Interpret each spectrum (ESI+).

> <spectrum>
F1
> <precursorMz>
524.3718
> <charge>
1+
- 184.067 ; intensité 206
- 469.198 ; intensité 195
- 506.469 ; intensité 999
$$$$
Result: The ion is C26H55NO7P+. Some main peaks are unassigned, so the spectrum may be mixed. Observed at 23.7 min.

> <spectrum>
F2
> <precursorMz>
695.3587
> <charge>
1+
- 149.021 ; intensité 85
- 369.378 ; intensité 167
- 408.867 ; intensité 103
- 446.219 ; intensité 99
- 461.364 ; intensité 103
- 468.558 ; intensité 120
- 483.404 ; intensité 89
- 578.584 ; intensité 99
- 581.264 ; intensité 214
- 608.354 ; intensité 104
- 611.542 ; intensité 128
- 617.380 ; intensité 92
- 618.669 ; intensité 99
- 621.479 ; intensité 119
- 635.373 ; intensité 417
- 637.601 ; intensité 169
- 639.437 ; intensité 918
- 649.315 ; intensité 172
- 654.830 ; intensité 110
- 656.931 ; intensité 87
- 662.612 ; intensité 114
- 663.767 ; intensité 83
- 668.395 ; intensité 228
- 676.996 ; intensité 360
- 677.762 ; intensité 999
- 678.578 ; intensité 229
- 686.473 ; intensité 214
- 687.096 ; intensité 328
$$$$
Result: Tentative composition C35H57N2O8P2+. This ion alone may not settle the call. Some main peaks are unassigned, so the spectrum may be mixed. Observed at 23.1 min.

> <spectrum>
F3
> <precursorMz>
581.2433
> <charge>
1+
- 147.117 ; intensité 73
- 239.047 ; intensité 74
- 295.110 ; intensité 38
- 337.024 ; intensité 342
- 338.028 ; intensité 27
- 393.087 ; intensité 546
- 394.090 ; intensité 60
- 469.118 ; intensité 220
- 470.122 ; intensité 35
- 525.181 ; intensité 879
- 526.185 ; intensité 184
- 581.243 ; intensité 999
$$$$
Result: Precursor loses C4H8 to 525.181. By mass alone: 147.117 C11H15+. Observed at 23.1 min.

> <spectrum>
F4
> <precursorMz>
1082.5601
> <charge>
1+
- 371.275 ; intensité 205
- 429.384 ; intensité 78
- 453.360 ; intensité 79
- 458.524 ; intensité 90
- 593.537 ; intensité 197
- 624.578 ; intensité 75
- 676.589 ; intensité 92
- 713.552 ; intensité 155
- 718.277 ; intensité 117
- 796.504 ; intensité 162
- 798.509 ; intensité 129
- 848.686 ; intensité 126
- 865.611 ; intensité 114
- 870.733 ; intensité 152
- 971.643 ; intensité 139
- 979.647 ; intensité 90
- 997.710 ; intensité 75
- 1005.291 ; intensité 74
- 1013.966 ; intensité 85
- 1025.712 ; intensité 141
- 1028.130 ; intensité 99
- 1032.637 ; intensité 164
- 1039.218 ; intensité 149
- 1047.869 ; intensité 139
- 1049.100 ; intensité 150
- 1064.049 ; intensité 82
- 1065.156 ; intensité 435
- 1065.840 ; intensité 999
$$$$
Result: Tentative composition C51H86NO23+. What was isolated is the M+2 isotope of that ion. Observed at 23.7 min.

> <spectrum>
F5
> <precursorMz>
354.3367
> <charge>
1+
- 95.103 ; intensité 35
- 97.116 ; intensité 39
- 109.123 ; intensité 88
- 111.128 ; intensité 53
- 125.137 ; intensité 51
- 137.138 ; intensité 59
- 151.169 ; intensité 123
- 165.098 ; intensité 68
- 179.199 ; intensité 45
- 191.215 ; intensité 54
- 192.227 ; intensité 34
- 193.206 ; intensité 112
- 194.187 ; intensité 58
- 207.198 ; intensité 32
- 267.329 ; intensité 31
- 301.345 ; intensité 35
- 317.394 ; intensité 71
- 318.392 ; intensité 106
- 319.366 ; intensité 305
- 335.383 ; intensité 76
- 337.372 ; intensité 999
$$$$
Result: Tentative composition C22H44NO2+. This scan alone may not settle the call. Some main peaks are unassigned, so the spectrum may be mixed. Observed at 23.7 min.

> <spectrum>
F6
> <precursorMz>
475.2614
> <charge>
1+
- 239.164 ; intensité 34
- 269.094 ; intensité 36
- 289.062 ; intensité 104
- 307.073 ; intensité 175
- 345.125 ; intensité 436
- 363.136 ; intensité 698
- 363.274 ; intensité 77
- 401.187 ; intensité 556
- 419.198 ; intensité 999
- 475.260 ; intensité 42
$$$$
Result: Formula candidates: C26H39N2O4S+ (score 0.42, explains 98%). Precursor loses C4H8 to 419.198. Observed at 23.8 min.

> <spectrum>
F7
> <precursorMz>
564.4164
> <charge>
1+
- 424.296 ; intensité 62 <C26H38N3O2+ (loss of C9H16O)>
- 480.358 ; intensité 536 <C30H46N3O2+ (loss of C5H8O)>
- 508.354 ; intensité 245 <C31H46N3O3+ (loss of C4H8)>
- 546.405 ; intensité 16
- 564.415 ; intensité 999 <C35H54N3O3+ (precursor)>
$$$$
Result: Tentative composition C35H54N3O3+. Confidence 0.52. Observed at 23.8 min.

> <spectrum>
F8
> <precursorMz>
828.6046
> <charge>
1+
- 133.086 ; intensité 132 <C6H13O3+>
- 309.279 ; intensité 999 <C20H37O2+>
$$$$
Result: Tentatively CCCCCCCCC=CCCCCCCCC(=O)OCCOCCOCCOCCOCCOCCOCCOCCOCCOCCOCCOCCO or a related isomer (C42H82O14, [M+NH4]+). Confidence 0.51. Observed at 23.6 min.
Chance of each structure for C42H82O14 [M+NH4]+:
CCCCCCCCC=CCCCCCCCC(=O)OCCOCCOCCOCCOCCOCCOCCOCCOCCOCCOCCOCCO: 30%
CCCCCCCCC=CCCCCCCCC(=O)C(O)COCCOCCOCCOCCOCCOCCOCCOCCOCCOCCOCCO: 13%
something else: 57%

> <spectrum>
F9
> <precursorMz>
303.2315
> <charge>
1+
- 135.096 ; intensité 30
- 149.069 ; intensité 54
- 191.121 ; intensité 91
- 201.126 ; intensité 999 <C14H17O+ (loss of C6H14O)>
- 219.140 ; intensité 145
- 247.273 ; intensité 35
- 285.351 ; intensité 157
$$$$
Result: Tentative composition C20H31O2+. Confidence 0.84. Observed at 23.3 min.

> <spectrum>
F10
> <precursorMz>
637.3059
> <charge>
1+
- 337.024 ; intensité 62
- 393.086 ; intensité 163 <C15H23O8P2+>
- 469.117 ; intensité 44 <C21H27O8P2+ (loss of C12H24)>
- 525.180 ; intensité 392 <C25H35O8P2+ (loss of C8H16)>
- 581.242 ; intensité 999 <C29H43O8P2+ (loss of C4H8)>
- 637.305 ; intensité 150 <C33H51O8P2+ (precursor)>
$$$$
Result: Tentative composition C33H51O8P2+. This ion alone may not settle the call. Confidence 0.64. Observed at 22.9 min.

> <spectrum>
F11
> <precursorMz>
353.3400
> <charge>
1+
- 95.086 ; intensité 451 <C7H11+>
- 97.101 ; intensité 511 <C7H13+>
- 107.086 ; intensité 56 <C8H11+>
- 109.101 ; intensité 999 <C8H13+>
- 111.117 ; intensité 545 <C8H15+>
- 121.101 ; intensité 93 <C9H13+>
- 123.117 ; intensité 761 <C9H15+>
- 125.132 ; intensité 189 <C9H17+>
- 127.112 ; intensité 189 <C8H15O+>
- 135.117 ; intensité 120 <C10H15+>
- 137.132 ; intensité 473 <C10H17+>
- 139.148 ; intensité 42 <C10H19+>
- 149.132 ; intensité 277 <C11H17+>
- 151.148 ; intensité 620 <C11H19+>
- 163.148 ; intensité 93 <C12H19+ (loss of C11H26O2)>
- 165.164 ; intensité 188 <C12H21+ (loss of C11H24O2)>
- 167.143 ; intensité 47 <C11H19O+ (loss of C12H26O)>
- 177.164 ; intensité 116 <C13H21+ (loss of C10H24O2)>
- 179.179 ; intensité 95 <C13H23+ (loss of C10H22O2)>
- 191.179 ; intensité 345 <C14H23+ (loss of C9H22O2)>
- 193.195 ; intensité 130 <C14H25+ (loss of C9H20O2)>
- 205.195 ; intensité 52
- 207.210 ; intensité 53 <C15H27+ (loss of C8H18O2)>
- 233.226 ; intensité 71
- 247.242 ; intensité 41
- 275.273 ; intensité 51 <C20H35+ (loss of C3H10O2)>
- 317.320 ; intensité 49 <C23H41+ (loss of 2 H2O)>
- 353.338 ; intensité 140 <C23H45O2+ (precursor)>
$$$$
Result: Ion C23H45O2+, likely [M+H]+ of C23H44O2; structure open. This scan alone may not settle the call. Confidence 0.84. Observed at 23.7 min.

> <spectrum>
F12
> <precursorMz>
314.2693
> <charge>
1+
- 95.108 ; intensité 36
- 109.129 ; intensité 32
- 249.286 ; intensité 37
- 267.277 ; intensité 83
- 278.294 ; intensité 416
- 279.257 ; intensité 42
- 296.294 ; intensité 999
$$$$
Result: Tentative composition C18H36NO3+. Some main peaks are unassigned, so the spectrum may be mixed. Observed at 22.7 min.

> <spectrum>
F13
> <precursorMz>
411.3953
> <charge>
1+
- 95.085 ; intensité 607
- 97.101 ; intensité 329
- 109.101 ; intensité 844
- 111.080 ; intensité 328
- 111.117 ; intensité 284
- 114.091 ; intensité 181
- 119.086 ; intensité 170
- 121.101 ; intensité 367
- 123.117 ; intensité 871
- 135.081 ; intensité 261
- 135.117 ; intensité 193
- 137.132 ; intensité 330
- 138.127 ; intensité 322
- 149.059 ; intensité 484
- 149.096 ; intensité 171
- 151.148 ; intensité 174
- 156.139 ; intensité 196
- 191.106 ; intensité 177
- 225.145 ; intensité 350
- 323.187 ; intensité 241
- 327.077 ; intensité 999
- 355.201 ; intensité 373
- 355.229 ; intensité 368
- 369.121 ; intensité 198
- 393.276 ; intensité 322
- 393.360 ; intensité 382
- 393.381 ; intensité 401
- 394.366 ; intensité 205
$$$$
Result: By mass alone: 156.139 C9H18NO+, 151.148 C11H19+, 138.127 C9H16N+, 137.132 C10H17+, 135.117 C10H15+, 123.117 C9H15+, 121.101 C9H13+, 119.086 C9H11+, 111.117 C8H15+, 109.101 C8H13+, 97.101 C7H13+, 95.085 C7H11+. Observed at 24.0 min.

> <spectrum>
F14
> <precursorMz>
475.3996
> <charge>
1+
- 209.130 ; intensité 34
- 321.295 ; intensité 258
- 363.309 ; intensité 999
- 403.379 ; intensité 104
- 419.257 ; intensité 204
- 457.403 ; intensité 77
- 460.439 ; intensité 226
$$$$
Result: Formula candidates: C27H55O6+ (score 0.21, explains 35%). Observed at 22.7 min.

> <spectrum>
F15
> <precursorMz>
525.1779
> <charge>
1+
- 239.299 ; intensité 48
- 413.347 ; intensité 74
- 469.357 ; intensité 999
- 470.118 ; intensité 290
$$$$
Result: Tentative composition C25H35O8P2+. This scan alone may not settle the call. Some main peaks are unassigned, so the spectrum may be mixed. Observed at 23.4 min.

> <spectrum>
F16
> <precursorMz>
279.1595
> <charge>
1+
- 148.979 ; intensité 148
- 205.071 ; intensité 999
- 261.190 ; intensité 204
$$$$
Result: Tentative composition C16H23O4+. Some main peaks are unassigned, so the spectrum may be mixed. Observed at 23.9 min.

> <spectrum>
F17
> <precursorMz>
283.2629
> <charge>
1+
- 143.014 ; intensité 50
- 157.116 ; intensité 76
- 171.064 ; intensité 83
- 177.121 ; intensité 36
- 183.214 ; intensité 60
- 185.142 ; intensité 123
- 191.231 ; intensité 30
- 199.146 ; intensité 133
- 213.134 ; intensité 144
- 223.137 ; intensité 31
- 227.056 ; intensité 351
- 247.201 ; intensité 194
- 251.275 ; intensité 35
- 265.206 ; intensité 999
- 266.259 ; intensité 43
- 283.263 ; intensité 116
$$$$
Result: Tentative composition C18H35O2+. Some main peaks are unassigned, so the spectrum may be mixed. Observed at 23.5 min.

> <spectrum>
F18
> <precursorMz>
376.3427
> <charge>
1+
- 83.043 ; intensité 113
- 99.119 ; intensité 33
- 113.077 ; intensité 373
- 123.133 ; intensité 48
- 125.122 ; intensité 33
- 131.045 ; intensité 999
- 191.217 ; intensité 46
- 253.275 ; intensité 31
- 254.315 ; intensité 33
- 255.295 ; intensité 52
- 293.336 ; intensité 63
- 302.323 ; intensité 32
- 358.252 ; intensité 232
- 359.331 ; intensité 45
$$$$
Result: Tentative composition C21H46NO4+. This scan alone may not settle the call. Observed at 24.0 min.

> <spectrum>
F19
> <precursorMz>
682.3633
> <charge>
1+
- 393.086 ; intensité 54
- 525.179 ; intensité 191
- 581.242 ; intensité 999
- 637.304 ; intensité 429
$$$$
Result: Formula candidates: C31H56NO15+ (score 0.28, explains 96%). Precursor loses C2H7N to 637.304. Observed at 23.3 min.

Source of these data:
Sample origin: Homo sapiens
Mass spectrometer: LTQ Orbitrap Velos
This injection: material: primary lung fibroblasts; method: lipidomics LC-MS/MS, HSST3 column, positive mode; treatment: mock infection (control); time: 48 h
Title: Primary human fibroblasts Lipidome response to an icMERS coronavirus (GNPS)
